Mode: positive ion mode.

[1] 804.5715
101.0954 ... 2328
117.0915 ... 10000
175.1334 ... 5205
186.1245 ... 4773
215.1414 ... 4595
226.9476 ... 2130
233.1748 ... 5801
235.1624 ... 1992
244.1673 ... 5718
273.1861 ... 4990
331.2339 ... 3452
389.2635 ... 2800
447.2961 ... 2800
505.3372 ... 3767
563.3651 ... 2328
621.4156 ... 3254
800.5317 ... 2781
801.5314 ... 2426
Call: By mass alone: 117.0915 C6H13O2+. It comes off at 8.7 min.

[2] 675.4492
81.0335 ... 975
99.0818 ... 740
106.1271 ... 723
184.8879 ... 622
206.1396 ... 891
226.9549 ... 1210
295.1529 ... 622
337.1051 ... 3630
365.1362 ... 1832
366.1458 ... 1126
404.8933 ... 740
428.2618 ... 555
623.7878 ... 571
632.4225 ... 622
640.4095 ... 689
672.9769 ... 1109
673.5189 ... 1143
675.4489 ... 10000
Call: Losses from the precursor: H2O + NH3 to 640.4095. By mass alone: 81.0335 C5H5O+. It comes off at 8.7 min.

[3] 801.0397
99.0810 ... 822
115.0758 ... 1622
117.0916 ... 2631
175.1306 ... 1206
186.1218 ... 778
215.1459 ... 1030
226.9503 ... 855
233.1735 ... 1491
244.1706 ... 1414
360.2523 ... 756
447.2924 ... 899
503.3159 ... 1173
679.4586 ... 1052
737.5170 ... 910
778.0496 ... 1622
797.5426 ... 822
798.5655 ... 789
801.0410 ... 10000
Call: By mass alone: 117.0916 C6H13O2+, 115.0758 C6H11O2+, 99.0810 C6H11O+. It comes off at 8.8 min.

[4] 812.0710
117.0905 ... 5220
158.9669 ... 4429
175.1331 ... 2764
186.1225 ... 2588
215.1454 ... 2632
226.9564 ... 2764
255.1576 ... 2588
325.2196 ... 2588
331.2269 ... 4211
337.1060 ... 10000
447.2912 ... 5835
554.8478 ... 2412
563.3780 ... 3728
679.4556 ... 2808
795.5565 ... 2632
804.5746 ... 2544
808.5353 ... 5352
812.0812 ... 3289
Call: No annotation. It comes off at 8.8 min.

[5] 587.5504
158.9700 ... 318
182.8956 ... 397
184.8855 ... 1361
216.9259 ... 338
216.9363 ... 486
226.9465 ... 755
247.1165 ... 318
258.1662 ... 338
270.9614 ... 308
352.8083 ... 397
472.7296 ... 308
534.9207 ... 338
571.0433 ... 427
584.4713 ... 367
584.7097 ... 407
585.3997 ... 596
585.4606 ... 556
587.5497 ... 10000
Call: Best ion formula, uncertain: C36H72N2NaO2+. Another ion of the same compound would help confirm this. It comes off at 8.9 min.

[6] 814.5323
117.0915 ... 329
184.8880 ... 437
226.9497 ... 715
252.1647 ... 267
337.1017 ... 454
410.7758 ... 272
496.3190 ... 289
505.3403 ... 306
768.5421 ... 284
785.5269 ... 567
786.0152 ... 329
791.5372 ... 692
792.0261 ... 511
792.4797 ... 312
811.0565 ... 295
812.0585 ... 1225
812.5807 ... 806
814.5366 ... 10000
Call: By mass alone: 117.0915 C6H13O2+. It comes off at 9.0 min.

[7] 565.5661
184.8891 ... 637
186.1264 ... 657
226.9516 ... 1885
281.2938 ... 1533 "C18H37N2+"
282.2793 ... 9224 "C18H36NO+"
283.2870 ... 2130
294.9370 ... 776
299.3052 ... 1765 "C18H39N2O+"
309.3247 ... 1360 "C20H41N2+"
310.3106 ... 10000 "C20H40NO+"
311.3171 ... 1858
327.3344 ... 1566
328.3392 ... 670
362.9273 ... 644
389.2499 ... 584
409.2683 ... 610
563.3752 ... 856
565.5678 ... 8091 "precursor"
Call: Best ion formula, uncertain: C36H73N2O2+. It comes off at 9.0 min.
Candidates for C36H72N2O2 [M+H]+, with the chance of each: N-[2-(hexadecanoylamino)ethyl]octadecanamide, CCCCCCCCCCCCCCCCCC(=O)NCCNC(=O)CCCCCCCCCCCCCCC 21%; N-[4-(hexadecanoylamino)butyl]hexadecanamide, CCCCCCCCCCCCCCCC(=O)NCCCCNC(=O)CCCCCCCCCCCCCCC 13%; none of these 66%

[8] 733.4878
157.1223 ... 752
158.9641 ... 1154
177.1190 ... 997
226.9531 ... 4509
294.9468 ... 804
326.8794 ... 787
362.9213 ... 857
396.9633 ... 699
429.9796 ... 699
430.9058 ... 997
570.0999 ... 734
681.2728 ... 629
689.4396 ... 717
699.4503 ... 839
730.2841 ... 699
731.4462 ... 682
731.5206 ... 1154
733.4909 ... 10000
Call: By mass alone: 157.1223 C9H17O2+. It comes off at 9.1 min.

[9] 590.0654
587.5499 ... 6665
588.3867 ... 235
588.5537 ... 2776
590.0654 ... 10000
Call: Likely inorganic or metal-containing ion. This scan alone may not settle the call. It comes off at 9.1 min.

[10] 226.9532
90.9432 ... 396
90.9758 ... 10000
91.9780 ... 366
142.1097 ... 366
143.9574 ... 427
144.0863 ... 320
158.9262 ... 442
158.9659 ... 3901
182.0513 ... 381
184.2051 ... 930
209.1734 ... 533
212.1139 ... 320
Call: Likely salt cluster ion: C3H3O6Na4+. It comes off at 9.1 min.

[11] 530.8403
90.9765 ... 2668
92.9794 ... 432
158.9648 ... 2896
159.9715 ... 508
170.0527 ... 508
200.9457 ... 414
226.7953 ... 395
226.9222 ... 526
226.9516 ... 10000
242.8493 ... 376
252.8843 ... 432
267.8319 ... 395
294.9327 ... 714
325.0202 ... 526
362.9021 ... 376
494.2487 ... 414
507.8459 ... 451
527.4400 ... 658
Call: Likely inorganic or metal-containing ion. It comes off at 9.2 min.

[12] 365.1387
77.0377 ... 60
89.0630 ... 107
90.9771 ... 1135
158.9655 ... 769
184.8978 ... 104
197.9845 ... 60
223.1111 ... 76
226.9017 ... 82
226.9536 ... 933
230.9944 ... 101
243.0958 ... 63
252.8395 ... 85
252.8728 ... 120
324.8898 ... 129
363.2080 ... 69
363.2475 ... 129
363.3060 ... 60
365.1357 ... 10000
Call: Best ion formula, uncertain: C22H21O5+. Possibly formed in the source. It comes off at 9.3 min.

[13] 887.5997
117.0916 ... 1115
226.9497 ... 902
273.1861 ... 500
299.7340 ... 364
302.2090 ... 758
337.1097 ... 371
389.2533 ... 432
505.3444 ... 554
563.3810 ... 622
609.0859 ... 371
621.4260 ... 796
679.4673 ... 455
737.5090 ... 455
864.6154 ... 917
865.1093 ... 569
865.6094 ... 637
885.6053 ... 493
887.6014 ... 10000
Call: By mass alone: 117.0916 C6H13O2+. It comes off at 9.3 min.

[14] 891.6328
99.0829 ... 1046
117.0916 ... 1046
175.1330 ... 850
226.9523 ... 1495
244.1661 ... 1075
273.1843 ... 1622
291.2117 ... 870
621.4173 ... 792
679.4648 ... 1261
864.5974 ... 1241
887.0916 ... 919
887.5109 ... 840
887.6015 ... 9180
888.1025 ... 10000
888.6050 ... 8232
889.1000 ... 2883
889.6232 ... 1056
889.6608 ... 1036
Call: By mass alone: 117.0916 C6H13O2+. It comes off at 9.3 min.

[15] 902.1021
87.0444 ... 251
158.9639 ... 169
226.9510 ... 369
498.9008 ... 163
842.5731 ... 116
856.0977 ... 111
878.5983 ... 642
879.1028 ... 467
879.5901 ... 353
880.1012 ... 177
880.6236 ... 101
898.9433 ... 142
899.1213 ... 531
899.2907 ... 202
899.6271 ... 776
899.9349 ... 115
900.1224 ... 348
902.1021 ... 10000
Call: Losses from the precursor: CH2O2 to 856.0977. By mass alone: 87.0444 C4H7O2+. It comes off at 9.5 min.

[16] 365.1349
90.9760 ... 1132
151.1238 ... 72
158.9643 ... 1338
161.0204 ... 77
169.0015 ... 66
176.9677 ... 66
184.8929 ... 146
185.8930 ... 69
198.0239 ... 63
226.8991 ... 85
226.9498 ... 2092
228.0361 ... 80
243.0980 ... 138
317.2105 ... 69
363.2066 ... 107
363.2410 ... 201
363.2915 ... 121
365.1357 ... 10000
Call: Best ion formula, uncertain: C20H22NaO5+. This scan alone may not settle the call. It comes off at 9.6 min.

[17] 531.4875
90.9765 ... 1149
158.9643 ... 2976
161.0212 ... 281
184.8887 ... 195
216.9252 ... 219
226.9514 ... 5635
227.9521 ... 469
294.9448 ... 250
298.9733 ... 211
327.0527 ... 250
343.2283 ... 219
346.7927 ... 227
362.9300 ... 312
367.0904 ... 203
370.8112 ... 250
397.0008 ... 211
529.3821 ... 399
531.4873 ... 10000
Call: Best ion formula, uncertain: C32H64N2NaO2+. Another ion of the same compound would help confirm this. It comes off at 9.7 min.

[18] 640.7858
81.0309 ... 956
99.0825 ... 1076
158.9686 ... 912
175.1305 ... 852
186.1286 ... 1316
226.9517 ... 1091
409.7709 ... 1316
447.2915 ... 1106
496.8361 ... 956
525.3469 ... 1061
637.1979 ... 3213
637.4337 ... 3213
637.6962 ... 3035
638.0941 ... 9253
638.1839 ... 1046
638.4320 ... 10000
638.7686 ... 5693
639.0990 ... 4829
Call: No annotation. It comes off at 9.7 min.

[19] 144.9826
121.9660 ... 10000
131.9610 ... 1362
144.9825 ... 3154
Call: Likely inorganic or metal-containing ion. It comes off at 9.7 min.

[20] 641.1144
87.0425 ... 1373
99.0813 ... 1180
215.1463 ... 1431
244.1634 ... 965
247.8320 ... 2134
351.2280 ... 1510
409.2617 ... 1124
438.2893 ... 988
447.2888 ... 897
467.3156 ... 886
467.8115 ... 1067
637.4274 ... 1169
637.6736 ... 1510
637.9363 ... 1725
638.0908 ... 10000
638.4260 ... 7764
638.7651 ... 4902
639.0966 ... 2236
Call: Best ion formula, uncertain: C30H25O16+. This scan alone may not settle the call. Much of the strong signal is not assigned to this ion. It comes off at 9.7 min.

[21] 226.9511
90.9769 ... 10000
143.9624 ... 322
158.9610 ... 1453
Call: Likely salt cluster ion: C3HO4F3Na3+. It comes off at 9.8 min.

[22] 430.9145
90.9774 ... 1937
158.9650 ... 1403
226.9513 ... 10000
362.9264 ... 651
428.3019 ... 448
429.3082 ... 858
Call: Likely inorganic or metal-containing ion. It comes off at 9.8 min.

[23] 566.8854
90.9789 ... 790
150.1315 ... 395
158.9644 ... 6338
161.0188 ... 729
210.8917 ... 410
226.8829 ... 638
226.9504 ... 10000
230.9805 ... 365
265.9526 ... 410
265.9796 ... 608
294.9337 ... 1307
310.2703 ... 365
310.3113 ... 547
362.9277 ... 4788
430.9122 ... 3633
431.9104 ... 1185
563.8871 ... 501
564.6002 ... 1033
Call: Likely inorganic or metal-containing ion. It comes off at 9.8 min.

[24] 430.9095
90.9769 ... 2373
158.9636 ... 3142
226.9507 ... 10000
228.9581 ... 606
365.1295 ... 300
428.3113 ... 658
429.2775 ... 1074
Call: Likely inorganic or metal-containing ion. It comes off at 9.9 min.

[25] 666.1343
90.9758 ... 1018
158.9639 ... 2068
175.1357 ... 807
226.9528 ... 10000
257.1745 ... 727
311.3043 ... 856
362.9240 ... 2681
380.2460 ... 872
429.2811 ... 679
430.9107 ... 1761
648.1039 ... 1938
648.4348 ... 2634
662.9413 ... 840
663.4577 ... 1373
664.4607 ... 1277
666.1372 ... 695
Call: Best ion formula, uncertain: C21H30N7O14P2+. This scan alone may not settle the call. It comes off at 9.9 min.

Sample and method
Source: Homo sapiens
MS platform: maXis
Study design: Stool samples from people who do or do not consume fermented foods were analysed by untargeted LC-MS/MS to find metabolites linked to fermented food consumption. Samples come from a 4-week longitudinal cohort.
This injection: material: feces
Title: Danone fermentation study
Keywords: fecal, fermentation, fermented foods
